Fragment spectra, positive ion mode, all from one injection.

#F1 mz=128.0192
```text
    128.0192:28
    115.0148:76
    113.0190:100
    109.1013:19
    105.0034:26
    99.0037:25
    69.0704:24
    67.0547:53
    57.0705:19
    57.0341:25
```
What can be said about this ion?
No formula scored well. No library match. RT = 18.2 min

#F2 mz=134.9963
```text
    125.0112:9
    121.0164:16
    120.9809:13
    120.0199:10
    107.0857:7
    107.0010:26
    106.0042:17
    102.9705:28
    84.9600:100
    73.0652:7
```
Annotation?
Likely metal adduct ion. Confidence 0.83. RT = 18.2 min

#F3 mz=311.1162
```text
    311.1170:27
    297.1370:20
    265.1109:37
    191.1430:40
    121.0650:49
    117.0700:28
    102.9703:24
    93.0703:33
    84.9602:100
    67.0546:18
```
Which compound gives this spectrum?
Likely calcium adduct ion: CaC14H23O5+. Confidence 0.51. RT = 18.2 min

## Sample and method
Organism or sample type: Pavona decussata
Instrument: ThermoTM Q-ExactiveTM mass spectrometer
Preparation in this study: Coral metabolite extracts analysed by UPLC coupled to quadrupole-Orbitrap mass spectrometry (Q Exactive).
Material: coral
Study: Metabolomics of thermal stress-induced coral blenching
